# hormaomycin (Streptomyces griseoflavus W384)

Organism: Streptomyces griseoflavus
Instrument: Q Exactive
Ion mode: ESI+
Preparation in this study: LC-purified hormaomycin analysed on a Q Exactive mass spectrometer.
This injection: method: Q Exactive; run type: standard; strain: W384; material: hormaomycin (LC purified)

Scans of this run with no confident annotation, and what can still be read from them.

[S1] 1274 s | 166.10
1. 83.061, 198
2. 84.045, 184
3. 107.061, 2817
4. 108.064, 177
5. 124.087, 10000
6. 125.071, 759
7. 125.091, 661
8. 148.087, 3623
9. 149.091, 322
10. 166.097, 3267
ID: No annotation.

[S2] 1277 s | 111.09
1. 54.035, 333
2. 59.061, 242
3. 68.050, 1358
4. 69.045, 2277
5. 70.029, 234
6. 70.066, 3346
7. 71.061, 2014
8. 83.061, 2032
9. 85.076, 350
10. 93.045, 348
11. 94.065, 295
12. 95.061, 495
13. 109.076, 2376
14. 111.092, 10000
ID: Fragments with one fitting formula: 109.076 C6H9N2+, 95.061 C5H7N2+, 94.065 C6H8N+, 85.076 C4H9N2+, 59.061 C2H7N2+.

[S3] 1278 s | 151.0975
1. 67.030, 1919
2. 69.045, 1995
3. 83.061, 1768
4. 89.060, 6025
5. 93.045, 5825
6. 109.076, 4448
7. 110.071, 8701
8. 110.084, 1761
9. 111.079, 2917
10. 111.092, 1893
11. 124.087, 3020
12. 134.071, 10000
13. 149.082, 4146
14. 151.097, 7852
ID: Fragments with one fitting formula: 134.071 C7H8N3+, 124.087 C6H10N3+, 110.071 C5H8N3+, 109.076 C6H9N2+, 93.045 C5H5N2+, 89.060 C4H9O2+, 83.061 C4H7N2+, 69.045 C3H5N2+, 67.030 C3H3N2+. Possible markers: 110.071 (histidine immonium), 89.060 (polyethylene glycol unit).

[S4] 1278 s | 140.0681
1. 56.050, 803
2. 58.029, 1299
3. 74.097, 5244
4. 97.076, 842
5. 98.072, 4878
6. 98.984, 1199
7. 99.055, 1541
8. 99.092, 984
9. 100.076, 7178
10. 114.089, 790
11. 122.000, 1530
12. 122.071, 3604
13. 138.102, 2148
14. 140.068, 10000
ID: Fragments with one fitting formula: 100.076 C5H10NO+, 99.055 C4H7N2O+, 98.072 C4H8N3+, 58.029 C2H4NO+, 56.050 C3H6N+.

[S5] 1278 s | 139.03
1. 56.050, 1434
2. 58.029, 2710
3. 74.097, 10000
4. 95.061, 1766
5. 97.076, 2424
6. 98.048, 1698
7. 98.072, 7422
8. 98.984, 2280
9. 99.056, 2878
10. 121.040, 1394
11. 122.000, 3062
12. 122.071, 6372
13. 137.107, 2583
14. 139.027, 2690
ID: Unassigned.

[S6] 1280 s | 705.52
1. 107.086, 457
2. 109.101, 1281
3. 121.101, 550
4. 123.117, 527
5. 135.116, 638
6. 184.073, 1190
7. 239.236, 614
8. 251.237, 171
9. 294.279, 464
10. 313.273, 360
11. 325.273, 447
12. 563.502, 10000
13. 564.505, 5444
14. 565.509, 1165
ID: Fragments with one fitting formula: 123.117 C9H15+, 121.101 C9H13+, 109.101 C8H13+.

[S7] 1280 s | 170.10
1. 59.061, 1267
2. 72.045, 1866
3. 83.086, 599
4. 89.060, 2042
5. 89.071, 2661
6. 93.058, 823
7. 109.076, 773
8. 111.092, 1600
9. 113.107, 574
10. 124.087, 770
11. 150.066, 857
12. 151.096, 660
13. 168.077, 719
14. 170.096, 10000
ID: Fragments with one fitting formula: 89.071 C3H9N2O+, 83.086 C6H11+, 59.061 C2H7N2+.

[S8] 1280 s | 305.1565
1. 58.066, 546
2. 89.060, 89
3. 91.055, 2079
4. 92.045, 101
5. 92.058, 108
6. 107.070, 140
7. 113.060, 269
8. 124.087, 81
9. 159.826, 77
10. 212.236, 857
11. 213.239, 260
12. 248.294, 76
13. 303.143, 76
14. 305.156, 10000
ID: Fragments with one fitting formula: 107.070 C4H11O3+, 91.055 C7H7+, 58.066 C3H8N+. Possible markers: 91.055 (benzyl or tropylium).

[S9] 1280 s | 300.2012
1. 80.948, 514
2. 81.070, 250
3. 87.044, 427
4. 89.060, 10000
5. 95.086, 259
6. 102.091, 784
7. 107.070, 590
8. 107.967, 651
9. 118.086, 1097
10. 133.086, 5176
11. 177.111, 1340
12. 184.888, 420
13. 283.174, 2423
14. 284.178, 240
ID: Fragments with one fitting formula: 118.086 C5H12NO2+, 107.070 C4H11O3+, 89.060 C4H9O2+. Possible markers: 89.060 (polyethylene glycol unit).

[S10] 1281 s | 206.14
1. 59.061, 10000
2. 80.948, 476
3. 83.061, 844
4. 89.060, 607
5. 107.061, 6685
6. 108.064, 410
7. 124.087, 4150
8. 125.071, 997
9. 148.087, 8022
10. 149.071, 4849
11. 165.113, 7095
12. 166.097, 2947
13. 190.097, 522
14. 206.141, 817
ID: Fragments with one fitting formula: 124.087 C6H10N3+, 107.061 C6H7N2+, 89.060 C4H9O2+, 83.061 C4H7N2+, 59.061 C2H7N2+.

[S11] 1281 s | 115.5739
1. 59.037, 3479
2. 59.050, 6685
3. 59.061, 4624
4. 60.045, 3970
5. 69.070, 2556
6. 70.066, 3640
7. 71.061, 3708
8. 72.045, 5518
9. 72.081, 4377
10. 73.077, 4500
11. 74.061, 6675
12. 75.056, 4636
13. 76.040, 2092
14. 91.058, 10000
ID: Unknown.

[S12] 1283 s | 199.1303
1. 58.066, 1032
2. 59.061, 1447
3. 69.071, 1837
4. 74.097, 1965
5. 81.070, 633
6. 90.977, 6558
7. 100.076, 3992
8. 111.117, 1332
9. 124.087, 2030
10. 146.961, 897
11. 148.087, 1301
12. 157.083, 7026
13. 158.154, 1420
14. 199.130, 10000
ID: Fragments with one fitting formula: 124.087 C6H10N3+.

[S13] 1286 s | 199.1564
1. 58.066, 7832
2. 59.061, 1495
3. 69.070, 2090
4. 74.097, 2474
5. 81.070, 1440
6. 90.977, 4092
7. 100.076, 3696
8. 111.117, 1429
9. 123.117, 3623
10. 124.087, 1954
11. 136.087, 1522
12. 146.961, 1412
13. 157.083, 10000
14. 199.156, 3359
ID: Fragments with one fitting formula: 124.087 C6H10N3+, 123.117 C9H15+, 100.076 C5H10NO+, 74.097 C4H12N+, 59.061 C2H7N2+, 58.066 C3H8N+.

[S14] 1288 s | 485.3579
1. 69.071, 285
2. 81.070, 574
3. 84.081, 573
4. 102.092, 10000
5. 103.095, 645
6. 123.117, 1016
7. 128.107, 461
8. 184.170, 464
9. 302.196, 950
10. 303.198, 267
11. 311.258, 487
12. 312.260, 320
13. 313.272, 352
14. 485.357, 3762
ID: Fragments with one fitting formula: 123.117 C9H15+, 102.092 C5H12NO+, 84.081 C5H10N+, 81.070 C6H9+.

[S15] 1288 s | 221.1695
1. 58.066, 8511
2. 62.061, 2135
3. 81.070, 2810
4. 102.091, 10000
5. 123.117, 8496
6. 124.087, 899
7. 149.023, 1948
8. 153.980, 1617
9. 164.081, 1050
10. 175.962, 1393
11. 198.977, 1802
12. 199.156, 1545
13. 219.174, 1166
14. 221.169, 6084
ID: Fragments with one fitting formula: 102.091 C5H12NO+, 62.061 C2H8NO+, 58.066 C3H8N+.

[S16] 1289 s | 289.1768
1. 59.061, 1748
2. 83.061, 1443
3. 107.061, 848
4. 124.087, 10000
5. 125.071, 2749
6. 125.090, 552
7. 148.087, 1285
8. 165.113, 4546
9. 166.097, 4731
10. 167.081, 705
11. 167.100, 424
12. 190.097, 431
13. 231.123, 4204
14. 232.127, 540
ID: Fragments with one fitting formula: 124.087 C6H10N3+, 83.061 C4H7N2+, 59.061 C2H7N2+.

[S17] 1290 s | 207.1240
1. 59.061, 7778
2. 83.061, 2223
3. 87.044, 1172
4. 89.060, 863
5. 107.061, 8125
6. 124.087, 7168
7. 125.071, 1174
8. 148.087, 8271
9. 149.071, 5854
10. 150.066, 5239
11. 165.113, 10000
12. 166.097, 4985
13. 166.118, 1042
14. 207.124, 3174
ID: Fragments with one fitting formula: 124.087 C6H10N3+, 107.061 C6H7N2+, 89.060 C4H9O2+, 87.044 C4H7O2+, 83.061 C4H7N2+, 59.061 C2H7N2+.

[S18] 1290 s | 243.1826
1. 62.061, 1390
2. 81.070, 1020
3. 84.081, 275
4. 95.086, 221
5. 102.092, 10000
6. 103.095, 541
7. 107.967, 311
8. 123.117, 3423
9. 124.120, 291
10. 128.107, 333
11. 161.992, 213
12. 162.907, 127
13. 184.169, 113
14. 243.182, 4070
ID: Fragments with one fitting formula: 123.117 C9H15+, 102.092 C5H12NO+, 81.070 C6H9+, 62.061 C2H8NO+.

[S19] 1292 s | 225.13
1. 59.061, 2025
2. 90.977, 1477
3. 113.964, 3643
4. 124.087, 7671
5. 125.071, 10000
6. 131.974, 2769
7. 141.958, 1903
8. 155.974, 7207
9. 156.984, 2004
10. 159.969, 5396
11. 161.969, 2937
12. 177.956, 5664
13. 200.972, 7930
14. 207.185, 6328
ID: Not annotated.

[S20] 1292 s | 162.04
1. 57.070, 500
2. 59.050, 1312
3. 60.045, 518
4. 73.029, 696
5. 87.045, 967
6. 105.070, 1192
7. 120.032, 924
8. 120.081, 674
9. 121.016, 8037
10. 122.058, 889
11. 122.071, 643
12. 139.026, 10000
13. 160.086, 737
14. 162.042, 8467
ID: Fragments with one fitting formula: 87.045 C4H7O2+, 73.029 C3H5O2+, 60.045 C2H6NO+, 59.050 C3H7O+.

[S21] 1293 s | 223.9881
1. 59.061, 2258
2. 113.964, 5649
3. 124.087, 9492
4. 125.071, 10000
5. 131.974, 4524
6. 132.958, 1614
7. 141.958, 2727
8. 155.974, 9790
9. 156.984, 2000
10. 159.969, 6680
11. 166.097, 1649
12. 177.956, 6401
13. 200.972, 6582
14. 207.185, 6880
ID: Likely inorganic or metal-containing ion.

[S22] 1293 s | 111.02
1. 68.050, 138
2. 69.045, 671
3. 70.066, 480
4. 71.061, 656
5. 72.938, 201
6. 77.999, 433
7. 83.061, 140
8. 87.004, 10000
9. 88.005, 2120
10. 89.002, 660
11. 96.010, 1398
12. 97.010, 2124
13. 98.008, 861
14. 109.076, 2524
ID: No confident match or formula.

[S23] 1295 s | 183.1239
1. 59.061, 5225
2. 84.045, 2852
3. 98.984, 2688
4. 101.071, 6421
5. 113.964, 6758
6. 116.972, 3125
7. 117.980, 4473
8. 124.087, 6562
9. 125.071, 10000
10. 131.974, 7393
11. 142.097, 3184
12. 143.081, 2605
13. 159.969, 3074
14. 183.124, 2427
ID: Fragments with one fitting formula: 124.087 C6H10N3+, 101.071 C4H9N2O+, 84.045 C4H6NO+, 59.061 C2H7N2+. Possible markers: 84.045 (glutamate or glutamine fragment).

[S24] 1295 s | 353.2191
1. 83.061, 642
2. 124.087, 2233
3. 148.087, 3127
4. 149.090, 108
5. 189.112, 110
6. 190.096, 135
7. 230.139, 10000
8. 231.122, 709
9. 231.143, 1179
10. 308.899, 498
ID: Probably not a sample metabolite as such: magnesium adduct ion, MgC13H35N3O4S+.

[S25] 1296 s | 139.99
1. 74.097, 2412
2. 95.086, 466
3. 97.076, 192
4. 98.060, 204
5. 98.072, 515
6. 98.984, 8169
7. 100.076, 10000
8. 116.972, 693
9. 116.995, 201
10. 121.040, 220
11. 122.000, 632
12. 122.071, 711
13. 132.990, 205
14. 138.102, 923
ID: No annotation.

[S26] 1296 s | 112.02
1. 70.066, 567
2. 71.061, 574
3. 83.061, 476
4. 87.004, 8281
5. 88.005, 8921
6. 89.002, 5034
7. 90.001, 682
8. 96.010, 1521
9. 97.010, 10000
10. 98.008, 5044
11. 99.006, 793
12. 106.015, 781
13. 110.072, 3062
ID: No annotation.

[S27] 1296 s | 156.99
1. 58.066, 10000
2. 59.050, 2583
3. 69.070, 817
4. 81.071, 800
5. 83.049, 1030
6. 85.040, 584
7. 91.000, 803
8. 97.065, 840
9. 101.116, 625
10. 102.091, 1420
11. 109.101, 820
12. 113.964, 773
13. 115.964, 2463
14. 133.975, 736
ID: No annotation.

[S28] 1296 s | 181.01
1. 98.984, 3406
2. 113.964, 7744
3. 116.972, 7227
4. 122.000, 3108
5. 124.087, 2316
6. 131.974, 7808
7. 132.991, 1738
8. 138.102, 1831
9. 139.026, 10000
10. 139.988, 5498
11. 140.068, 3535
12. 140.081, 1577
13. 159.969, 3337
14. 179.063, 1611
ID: No confident match or formula.

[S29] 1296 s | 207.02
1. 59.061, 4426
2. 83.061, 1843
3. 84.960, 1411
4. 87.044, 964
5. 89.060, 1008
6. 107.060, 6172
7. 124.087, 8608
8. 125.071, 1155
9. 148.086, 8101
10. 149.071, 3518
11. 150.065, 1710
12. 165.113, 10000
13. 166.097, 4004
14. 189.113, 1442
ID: Fragments with one fitting formula: 59.061 C2H7N2+.
